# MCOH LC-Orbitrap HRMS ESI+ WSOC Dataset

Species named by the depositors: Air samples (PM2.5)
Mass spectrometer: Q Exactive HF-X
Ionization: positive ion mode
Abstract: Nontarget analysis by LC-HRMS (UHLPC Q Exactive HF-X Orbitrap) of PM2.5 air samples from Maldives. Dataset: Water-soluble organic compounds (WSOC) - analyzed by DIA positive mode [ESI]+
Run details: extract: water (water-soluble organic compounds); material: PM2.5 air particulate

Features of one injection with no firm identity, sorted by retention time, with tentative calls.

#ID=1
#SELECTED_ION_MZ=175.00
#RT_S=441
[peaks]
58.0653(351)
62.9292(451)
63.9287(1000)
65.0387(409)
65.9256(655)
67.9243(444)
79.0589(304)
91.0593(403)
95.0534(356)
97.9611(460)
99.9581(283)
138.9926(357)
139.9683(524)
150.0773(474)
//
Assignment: Likely inorganic or metal-containing ion. This scan alone may not settle the call.

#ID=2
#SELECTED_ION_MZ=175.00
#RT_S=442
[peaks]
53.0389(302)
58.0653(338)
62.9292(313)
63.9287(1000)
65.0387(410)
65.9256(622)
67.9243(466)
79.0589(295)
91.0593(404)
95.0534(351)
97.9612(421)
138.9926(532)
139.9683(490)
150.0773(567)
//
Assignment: Likely inorganic or metal-containing ion. This scan alone may not settle the call.

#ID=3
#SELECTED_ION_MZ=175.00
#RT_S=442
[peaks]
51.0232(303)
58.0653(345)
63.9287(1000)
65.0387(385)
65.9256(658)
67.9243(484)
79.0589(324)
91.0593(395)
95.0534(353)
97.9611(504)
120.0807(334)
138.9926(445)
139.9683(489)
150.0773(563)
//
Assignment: Likely inorganic or metal-containing ion. This scan alone may not settle the call.

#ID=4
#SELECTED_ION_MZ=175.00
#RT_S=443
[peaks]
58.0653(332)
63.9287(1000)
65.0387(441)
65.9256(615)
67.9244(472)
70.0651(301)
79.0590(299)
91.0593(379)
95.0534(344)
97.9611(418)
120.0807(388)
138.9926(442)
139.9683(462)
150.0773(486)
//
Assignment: Likely inorganic or metal-containing ion. This scan alone may not settle the call.

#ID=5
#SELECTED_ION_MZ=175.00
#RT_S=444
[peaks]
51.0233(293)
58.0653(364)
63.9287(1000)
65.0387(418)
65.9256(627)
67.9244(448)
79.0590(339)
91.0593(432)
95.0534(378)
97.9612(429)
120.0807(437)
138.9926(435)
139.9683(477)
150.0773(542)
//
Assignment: Likely inorganic or metal-containing ion. This scan alone may not settle the call.

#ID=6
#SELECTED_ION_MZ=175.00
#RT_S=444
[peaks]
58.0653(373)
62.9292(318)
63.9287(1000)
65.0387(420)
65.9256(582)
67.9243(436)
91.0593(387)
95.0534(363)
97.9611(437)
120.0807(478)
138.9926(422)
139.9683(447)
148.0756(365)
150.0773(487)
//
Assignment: Likely inorganic or metal-containing ion. This scan alone may not settle the call.

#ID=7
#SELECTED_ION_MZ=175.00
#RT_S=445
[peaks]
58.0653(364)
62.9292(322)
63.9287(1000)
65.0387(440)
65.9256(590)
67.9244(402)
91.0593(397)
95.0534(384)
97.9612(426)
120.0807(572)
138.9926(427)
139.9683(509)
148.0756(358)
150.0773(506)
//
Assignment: Likely inorganic or metal-containing ion. This scan alone may not settle the call.

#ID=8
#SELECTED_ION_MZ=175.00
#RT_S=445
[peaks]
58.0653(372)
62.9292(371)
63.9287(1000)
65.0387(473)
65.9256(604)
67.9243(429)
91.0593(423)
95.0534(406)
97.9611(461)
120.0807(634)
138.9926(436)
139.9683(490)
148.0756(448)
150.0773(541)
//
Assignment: Likely inorganic or metal-containing ion. This scan alone may not settle the call.

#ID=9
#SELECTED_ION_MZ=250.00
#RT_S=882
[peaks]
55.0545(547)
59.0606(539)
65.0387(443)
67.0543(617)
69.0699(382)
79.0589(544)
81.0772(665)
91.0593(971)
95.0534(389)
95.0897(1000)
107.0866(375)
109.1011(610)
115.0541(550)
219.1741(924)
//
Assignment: Likely siloxane background ion. This scan alone may not settle the call.

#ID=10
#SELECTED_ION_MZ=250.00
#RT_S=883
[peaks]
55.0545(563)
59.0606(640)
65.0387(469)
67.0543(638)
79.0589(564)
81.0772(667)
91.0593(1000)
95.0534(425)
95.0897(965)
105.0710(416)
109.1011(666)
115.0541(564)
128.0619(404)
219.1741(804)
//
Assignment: Likely siloxane background ion. This scan alone may not settle the call.

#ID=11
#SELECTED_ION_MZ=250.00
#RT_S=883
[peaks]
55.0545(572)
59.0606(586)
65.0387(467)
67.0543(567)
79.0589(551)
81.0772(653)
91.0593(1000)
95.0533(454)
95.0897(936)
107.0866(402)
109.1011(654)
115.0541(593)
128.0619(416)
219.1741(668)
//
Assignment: Likely siloxane background ion. This scan alone may not settle the call.

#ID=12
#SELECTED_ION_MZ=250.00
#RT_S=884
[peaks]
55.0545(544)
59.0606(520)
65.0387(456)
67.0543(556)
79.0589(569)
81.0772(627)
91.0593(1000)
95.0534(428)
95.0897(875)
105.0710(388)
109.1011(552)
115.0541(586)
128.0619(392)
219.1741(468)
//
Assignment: Likely siloxane background ion. This scan alone may not settle the call.

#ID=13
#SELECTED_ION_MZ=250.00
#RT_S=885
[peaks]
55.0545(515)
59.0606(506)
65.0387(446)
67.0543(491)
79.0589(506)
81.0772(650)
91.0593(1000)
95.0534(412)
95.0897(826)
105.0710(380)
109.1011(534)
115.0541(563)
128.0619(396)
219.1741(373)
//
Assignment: Likely siloxane background ion. This scan alone may not settle the call.

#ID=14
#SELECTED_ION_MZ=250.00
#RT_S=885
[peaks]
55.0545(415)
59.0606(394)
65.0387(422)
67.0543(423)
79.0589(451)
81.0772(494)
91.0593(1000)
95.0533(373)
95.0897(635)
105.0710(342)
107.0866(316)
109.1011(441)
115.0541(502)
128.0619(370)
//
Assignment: Likely siloxane background ion. This scan alone may not settle the call.

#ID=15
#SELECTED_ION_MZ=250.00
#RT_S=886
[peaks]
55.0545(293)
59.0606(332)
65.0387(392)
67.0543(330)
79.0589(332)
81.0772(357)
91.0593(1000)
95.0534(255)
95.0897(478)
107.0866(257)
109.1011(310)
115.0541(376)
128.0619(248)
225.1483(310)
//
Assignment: Likely siloxane background ion. This scan alone may not settle the call.

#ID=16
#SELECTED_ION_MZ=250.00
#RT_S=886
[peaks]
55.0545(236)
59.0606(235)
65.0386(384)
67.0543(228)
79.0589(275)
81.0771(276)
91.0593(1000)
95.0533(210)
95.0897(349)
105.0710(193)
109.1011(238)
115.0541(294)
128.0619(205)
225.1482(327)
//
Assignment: Likely siloxane background ion. This scan alone may not settle the call.

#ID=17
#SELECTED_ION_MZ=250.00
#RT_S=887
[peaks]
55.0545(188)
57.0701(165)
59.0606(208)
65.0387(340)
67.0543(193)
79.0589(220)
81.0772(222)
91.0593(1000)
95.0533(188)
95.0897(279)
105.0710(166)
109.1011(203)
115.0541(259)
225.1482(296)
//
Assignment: Likely siloxane background ion. This scan alone may not settle the call.

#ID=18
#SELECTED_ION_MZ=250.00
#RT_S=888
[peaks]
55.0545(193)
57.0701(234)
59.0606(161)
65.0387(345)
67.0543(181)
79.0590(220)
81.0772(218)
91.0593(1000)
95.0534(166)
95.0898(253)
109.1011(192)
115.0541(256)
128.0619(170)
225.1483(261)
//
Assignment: Likely siloxane background ion. This scan alone may not settle the call.

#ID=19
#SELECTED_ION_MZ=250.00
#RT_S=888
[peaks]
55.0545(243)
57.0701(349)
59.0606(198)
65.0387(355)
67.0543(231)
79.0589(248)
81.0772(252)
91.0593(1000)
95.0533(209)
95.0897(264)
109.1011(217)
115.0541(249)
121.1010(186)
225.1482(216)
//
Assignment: Likely siloxane background ion. This scan alone may not settle the call.

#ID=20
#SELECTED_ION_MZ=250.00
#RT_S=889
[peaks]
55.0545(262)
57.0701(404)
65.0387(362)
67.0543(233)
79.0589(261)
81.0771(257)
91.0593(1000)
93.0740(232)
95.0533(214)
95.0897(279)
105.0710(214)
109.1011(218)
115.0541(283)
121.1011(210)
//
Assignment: Likely siloxane background ion. This scan alone may not settle the call.

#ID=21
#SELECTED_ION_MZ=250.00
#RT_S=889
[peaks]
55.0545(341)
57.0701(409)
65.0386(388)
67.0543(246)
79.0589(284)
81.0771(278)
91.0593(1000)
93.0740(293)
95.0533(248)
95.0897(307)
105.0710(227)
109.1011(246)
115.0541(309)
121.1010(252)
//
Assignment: Likely siloxane background ion. This scan alone may not settle the call.

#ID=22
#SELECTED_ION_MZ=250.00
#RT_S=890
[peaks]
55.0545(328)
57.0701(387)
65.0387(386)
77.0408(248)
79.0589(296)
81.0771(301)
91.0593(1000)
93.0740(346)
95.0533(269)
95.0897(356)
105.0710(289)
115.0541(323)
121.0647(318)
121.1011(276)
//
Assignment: Likely siloxane background ion. This scan alone may not settle the call.

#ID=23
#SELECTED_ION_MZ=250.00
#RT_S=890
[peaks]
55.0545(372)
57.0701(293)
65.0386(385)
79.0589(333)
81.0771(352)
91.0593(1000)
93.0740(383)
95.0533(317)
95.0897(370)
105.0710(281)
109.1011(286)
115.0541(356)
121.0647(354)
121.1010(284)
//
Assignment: Likely siloxane background ion. This scan alone may not settle the call.

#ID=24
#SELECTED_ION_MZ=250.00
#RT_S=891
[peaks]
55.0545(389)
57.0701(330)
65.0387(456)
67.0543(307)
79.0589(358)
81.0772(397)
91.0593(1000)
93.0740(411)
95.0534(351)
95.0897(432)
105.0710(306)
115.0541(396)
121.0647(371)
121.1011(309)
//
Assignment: Likely siloxane background ion. This scan alone may not settle the call.

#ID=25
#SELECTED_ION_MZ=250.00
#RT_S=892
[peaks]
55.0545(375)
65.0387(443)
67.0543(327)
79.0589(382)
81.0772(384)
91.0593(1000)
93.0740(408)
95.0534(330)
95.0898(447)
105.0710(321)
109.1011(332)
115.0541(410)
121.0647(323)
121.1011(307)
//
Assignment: Likely siloxane background ion. This scan alone may not settle the call.

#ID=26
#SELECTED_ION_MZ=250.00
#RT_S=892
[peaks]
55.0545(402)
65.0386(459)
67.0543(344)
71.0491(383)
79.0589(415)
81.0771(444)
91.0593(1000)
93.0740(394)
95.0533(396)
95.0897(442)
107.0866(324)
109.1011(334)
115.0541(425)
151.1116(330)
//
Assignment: Likely siloxane background ion. This scan alone may not settle the call.

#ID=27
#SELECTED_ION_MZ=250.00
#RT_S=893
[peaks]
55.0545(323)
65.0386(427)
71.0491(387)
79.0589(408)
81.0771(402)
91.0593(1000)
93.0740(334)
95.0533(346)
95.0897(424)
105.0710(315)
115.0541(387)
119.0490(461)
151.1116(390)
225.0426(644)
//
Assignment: Likely siloxane background ion. This scan alone may not settle the call.

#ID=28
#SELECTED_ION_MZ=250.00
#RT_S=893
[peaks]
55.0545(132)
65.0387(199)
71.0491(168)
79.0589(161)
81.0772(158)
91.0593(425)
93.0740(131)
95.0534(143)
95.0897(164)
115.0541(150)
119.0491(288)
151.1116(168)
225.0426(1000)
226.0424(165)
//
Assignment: Likely siloxane background ion. This scan alone may not settle the call.

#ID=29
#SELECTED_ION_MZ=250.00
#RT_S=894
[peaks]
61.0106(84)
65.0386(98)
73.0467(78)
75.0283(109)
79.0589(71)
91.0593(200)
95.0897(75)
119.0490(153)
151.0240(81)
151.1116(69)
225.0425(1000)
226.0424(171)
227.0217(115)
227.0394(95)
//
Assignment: Likely siloxane background ion.
